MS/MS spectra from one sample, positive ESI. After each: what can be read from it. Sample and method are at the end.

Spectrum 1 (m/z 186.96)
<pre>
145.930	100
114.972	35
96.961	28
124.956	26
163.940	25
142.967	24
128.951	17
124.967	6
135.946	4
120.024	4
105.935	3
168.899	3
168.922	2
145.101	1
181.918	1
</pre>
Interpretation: Likely inorganic or metal-containing ion. tR 14.0 min.

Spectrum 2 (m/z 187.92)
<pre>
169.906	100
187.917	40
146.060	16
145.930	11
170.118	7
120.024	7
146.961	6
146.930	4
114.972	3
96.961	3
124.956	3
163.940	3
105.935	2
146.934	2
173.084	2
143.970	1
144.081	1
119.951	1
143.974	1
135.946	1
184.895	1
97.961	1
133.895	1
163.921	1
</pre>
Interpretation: Likely inorganic or metal-containing ion. tR 14.0 min.

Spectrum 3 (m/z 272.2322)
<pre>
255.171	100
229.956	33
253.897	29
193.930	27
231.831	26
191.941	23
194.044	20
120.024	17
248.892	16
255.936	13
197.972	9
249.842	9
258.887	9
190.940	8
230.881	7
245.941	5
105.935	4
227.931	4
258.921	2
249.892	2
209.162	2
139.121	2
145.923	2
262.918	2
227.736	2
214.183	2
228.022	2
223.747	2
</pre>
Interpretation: Likely inorganic or metal-containing ion. This scan alone may not settle the call. tR 14.3 min.

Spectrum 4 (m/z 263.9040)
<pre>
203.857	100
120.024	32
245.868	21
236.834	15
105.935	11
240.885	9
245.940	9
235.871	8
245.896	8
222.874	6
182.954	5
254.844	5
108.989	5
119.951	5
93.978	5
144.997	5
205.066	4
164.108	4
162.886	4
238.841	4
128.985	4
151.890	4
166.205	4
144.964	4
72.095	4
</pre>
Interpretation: Likely inorganic or metal-containing ion. tR 14.3 min.

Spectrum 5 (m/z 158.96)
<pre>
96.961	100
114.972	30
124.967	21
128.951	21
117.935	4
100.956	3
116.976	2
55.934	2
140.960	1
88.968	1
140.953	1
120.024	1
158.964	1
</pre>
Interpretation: Likely inorganic or metal-containing ion. tR 14.4 min.

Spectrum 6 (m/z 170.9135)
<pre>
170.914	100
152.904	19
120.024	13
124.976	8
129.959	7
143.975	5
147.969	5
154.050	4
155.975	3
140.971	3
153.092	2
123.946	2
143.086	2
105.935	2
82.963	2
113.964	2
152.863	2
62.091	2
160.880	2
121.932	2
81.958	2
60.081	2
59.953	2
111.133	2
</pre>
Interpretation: Likely inorganic or metal-containing ion. tR 14.5 min.

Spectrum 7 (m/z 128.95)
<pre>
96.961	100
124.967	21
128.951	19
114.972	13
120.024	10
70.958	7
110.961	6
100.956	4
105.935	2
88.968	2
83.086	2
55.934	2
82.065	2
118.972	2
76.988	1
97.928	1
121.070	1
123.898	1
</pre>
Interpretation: Likely inorganic or metal-containing ion. tR 14.5 min.

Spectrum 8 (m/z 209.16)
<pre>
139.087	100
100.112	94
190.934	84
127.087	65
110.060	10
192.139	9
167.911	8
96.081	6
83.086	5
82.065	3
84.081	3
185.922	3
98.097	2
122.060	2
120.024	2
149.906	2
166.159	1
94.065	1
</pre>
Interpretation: Formula: undetermined. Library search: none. tR 14.5 min.

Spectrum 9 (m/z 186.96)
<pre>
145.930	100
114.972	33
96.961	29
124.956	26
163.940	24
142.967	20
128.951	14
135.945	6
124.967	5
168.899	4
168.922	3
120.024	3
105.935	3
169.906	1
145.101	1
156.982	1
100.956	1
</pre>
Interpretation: Likely inorganic or metal-containing ion. tR 14.6 min.

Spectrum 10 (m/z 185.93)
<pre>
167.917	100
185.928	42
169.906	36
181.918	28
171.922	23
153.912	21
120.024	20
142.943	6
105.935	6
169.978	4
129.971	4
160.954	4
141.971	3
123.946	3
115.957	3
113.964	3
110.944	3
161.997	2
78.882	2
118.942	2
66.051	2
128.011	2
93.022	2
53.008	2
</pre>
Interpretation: Likely inorganic or metal-containing ion. tR 14.7 min.

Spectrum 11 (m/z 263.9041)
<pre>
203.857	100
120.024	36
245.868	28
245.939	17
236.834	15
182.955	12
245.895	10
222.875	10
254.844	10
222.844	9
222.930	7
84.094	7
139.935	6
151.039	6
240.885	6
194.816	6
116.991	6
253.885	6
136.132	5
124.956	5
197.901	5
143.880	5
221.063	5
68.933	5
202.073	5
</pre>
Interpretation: Likely inorganic or metal-containing ion. tR 14.8 min.

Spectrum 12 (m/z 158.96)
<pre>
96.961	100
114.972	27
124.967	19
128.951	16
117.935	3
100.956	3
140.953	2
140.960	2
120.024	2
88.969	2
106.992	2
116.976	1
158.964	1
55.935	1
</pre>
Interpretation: Likely inorganic or metal-containing ion. tR 14.9 min.

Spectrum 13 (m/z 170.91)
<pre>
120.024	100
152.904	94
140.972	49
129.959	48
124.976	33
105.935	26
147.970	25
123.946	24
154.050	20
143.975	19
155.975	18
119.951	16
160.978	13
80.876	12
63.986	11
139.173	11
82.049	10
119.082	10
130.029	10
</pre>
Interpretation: Likely inorganic or metal-containing ion. tR 15.0 min.

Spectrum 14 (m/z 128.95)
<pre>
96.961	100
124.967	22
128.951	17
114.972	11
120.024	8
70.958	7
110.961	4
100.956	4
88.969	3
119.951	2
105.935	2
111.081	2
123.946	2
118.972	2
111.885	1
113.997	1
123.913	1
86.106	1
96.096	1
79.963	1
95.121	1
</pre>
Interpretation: Likely inorganic or metal-containing ion. tR 15.0 min.

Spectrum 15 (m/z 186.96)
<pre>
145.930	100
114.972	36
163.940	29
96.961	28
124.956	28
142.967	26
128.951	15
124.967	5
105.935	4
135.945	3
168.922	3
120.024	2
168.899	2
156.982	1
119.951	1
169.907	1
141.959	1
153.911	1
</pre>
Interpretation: Likely inorganic or metal-containing ion. tR 15.1 min.

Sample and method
Source given for the study: environmental samples
MS platform: LTQ Orbitrap Velos Pro
Run details: treatment: DBNPA biocide; material: stream water; time: day 14; setting: East Elk stream; health: hydraulic fracturing unimpacted; microcosm type: abiotic
Dataset: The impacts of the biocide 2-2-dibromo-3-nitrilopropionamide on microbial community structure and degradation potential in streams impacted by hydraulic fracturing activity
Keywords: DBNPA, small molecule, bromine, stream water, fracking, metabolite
